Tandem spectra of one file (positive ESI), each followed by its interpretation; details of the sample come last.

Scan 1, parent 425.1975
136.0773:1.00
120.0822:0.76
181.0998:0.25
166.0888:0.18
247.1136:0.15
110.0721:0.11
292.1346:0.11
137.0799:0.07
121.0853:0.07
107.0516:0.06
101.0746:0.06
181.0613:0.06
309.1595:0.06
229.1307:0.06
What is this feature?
Fragments with one fitting formula: 136.0773 C8H10NO+, 120.0822 C8H10N+. Commonly read as 136.0773 (tyrosine immonium), 120.0822 (phenylalanine immonium), though other structures fit. Retention 208 s.

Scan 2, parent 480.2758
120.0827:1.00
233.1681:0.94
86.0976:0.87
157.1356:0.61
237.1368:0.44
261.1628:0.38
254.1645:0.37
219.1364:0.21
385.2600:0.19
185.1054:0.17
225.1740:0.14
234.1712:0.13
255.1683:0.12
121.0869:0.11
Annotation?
Fragments with one fitting formula: 86.0976 C5H12N+. Commonly read as 86.0976 (leucine or isoleucine immonium), though other structures fit. Retention 215 s.

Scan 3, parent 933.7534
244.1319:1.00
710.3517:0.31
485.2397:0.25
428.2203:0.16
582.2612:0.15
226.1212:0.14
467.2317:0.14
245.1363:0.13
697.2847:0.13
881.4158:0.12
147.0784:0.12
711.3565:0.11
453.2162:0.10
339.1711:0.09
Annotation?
No annotation. Retention 216 s.

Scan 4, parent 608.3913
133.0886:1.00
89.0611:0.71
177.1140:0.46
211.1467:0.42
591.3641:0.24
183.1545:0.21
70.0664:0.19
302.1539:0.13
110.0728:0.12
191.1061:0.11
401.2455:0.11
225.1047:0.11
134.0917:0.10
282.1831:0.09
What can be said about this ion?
Ion formula probably C26H58NO14+. Class: Organooxygen compounds. (p = 0.76). Retention 216 s.

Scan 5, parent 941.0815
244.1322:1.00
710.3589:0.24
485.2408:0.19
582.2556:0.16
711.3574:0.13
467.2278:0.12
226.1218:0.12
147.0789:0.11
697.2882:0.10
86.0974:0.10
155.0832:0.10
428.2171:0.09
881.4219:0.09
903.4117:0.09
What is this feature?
Fragments with one fitting formula: 86.0974 C5H12N+. Retention 216 s.

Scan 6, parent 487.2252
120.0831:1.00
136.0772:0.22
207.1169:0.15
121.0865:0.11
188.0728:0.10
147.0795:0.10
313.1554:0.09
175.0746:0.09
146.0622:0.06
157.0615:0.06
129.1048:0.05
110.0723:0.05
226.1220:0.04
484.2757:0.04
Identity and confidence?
C24H31N4O7+; most likely C24H30N4O7 as [M+H]+. No structure assigned. Much of the strong signal is not assigned to this ion. Retention 216 s.

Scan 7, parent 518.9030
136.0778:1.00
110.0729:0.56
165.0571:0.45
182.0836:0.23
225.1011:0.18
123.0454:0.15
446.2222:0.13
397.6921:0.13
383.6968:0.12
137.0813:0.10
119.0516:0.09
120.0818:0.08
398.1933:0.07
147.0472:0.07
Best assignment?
Fragments with one fitting formula: 123.0454 C7H7O2+, 120.0818 C8H10N+. Retention 217 s.

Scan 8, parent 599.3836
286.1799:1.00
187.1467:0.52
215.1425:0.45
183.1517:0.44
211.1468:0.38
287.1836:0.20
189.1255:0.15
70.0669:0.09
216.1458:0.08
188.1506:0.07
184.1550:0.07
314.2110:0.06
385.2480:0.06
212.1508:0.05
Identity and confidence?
C28H51N6O8+; most likely C28H50N6O8 as [M+H]+. No structure assigned. (p = 0.82). Retention 220 s.

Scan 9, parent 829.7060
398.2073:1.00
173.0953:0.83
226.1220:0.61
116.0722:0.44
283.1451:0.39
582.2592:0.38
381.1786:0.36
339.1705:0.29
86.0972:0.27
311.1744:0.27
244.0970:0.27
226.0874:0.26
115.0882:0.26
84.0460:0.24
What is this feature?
Fragments with one fitting formula: 116.0722 C5H10NO2+, 115.0882 C5H11N2O+, 86.0972 C5H12N+. Commonly read as 86.0972 (leucine or isoleucine immonium), though other structures fit. Retention 221 s.

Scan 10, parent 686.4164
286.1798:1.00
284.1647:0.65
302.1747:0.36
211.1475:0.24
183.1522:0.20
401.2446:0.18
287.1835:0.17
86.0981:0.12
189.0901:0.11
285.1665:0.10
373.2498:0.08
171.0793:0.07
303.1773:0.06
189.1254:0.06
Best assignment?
C31H56N7O10+; most likely C31H55N7O10 as [M+H]+. No structure assigned. A better scan would help confirm this. (p = 0.84). Retention 221 s.

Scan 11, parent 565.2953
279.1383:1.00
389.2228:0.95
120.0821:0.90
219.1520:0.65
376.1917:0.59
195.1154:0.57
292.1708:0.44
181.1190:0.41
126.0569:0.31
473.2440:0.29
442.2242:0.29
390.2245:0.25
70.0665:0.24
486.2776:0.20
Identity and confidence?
Fragments with one fitting formula: 120.0821 C8H10N+, 70.0665 C4H8N+. Commonly read as 120.0821 (phenylalanine immonium), 70.0665 (proline immonium), though other structures fit. Retention 223 s.

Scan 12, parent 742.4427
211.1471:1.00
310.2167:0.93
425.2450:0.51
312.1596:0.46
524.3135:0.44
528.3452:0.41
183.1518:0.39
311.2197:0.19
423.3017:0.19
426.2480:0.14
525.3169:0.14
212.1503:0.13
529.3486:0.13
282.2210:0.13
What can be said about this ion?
C34H60N7O11+; most likely C34H59N7O11 as [M+H]+. No structure assigned. (p = 0.96). Retention 225 s.

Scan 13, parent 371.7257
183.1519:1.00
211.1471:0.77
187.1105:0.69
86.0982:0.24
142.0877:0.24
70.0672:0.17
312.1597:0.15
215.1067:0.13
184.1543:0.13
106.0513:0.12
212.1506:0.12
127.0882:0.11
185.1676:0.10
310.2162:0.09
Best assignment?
Fragments with one fitting formula: 142.0877 C7H12NO2+, 127.0882 C6H11N2O+. Retention 225 s.

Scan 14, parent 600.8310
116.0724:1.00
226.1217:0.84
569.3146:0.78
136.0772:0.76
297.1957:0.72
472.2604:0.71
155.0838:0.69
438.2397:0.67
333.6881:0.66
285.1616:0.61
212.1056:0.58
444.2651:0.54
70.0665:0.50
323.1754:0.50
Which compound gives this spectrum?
Fragments with one fitting formula: 136.0772 C8H10NO+, 70.0665 C4H8N+. Commonly read as 136.0772 (tyrosine immonium), 70.0665 (proline immonium), though other structures fit. Retention 227 s.

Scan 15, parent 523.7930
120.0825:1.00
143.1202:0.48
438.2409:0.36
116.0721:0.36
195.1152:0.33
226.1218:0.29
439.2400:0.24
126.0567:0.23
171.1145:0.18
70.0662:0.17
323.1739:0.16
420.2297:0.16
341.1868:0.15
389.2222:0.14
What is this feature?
Fragments with one fitting formula: 116.0721 C5H10NO2+, 70.0662 C4H8N+. Commonly read as 70.0662 (proline immonium), though other structures fit. Retention 227 s.

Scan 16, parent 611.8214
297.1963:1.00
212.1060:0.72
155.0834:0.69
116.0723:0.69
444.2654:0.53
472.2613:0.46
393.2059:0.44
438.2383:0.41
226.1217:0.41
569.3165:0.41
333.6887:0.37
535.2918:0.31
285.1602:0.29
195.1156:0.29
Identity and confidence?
Fragments with one fitting formula: 116.0723 C5H10NO2+. Retention 227 s.

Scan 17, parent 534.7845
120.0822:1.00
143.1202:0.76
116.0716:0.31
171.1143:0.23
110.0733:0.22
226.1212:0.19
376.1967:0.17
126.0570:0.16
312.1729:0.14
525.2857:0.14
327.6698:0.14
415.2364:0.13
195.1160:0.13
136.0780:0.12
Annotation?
Fragments with one fitting formula: 120.0822 C8H10N+, 116.0716 C5H10NO2+. Commonly read as 120.0822 (phenylalanine immonium), though other structures fit. Retention 228 s.

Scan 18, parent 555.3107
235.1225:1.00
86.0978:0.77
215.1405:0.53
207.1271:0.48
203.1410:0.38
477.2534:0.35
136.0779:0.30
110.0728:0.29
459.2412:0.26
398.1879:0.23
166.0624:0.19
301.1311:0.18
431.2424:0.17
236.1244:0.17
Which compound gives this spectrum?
Fragments with one fitting formula: 86.0978 C5H12N+. Commonly read as 86.0978 (leucine or isoleucine immonium), though other structures fit. Retention 232 s.

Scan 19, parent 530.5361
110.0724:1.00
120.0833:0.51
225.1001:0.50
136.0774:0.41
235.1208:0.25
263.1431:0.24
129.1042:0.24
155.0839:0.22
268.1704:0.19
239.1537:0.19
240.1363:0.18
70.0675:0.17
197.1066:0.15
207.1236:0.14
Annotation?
Fragments with one fitting formula: 136.0774 C8H10NO+. Commonly read as 136.0774 (tyrosine immonium), though other structures fit. Retention 232 s.

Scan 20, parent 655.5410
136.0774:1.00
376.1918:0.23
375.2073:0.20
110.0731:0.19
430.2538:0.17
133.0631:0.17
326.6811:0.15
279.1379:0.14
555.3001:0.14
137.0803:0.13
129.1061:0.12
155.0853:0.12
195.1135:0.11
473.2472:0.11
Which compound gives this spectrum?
Fragments with one fitting formula: 136.0774 C8H10NO+. Commonly read as 136.0774 (tyrosine immonium), though other structures fit. Retention 232 s.

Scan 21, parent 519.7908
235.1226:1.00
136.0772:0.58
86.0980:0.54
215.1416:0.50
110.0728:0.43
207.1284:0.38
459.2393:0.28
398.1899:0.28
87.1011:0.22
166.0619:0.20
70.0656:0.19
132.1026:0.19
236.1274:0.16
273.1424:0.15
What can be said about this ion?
Fragments with one fitting formula: 136.0772 C8H10NO+, 70.0656 C4H8N+. Commonly read as 136.0772 (tyrosine immonium), 70.0656 (proline immonium), though other structures fit. Retention 235 s.

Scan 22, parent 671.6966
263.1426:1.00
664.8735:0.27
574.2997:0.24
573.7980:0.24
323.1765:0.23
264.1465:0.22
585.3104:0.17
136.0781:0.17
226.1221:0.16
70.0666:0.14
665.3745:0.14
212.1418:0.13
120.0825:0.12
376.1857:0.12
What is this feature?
Fragments with one fitting formula: 70.0666 C4H8N+. Retention 237 s.

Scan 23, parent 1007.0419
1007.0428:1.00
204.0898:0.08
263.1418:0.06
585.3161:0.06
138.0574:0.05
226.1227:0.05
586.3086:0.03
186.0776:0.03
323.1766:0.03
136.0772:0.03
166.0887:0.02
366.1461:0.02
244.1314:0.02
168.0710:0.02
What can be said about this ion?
Fragments with one fitting formula: 136.0772 C8H10NO+. Commonly read as 136.0772 (tyrosine immonium), though other structures fit. Retention 237 s.

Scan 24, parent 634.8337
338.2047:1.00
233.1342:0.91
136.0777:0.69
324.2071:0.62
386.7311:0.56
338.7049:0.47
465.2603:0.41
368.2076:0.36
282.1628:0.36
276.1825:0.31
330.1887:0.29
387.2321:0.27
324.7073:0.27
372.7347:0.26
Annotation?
Unknown. Retention 239 s.

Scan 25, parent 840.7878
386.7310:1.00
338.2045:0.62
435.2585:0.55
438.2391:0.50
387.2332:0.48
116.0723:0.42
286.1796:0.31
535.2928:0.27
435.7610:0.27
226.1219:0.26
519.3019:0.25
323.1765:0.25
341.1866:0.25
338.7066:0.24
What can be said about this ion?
Fragments with one fitting formula: 116.0723 C5H10NO2+. Retention 239 s.

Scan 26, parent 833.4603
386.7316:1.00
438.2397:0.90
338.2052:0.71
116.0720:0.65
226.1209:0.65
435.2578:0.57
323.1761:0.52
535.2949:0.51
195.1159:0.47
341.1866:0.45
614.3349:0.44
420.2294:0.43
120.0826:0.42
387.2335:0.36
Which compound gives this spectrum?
Fragments with one fitting formula: 116.0720 C5H10NO2+. Retention 240 s.

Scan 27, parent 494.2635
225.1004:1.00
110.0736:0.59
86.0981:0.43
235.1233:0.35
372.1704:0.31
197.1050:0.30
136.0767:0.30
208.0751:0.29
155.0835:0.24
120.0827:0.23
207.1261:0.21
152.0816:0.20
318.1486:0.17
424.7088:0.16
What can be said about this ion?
Unknown. Retention 240 s.

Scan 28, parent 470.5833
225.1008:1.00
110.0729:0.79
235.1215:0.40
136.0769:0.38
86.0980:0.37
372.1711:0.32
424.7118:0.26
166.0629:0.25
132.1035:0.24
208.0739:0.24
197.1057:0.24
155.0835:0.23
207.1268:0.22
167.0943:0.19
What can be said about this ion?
Fragments with one fitting formula: 136.0769 C8H10NO+, 132.1035 C6H14NO2+. Commonly read as 136.0769 (tyrosine immonium), though other structures fit. Retention 241 s.

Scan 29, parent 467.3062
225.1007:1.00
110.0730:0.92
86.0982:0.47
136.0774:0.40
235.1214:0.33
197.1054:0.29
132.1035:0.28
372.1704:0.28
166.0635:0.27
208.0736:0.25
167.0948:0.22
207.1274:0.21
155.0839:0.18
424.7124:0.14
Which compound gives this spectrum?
Fragments with one fitting formula: 136.0774 C8H10NO+, 132.1035 C6H14NO2+. Commonly read as 136.0774 (tyrosine immonium), though other structures fit. Retention 242 s.

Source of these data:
Sample origin: Homo sapiens
Mass spectrometer: maXis
Sample metadata: material: saliva; time: time point 8; extract: methanol; treatment: before tooth brushing
Project: SEED - Saliva Metabolomics
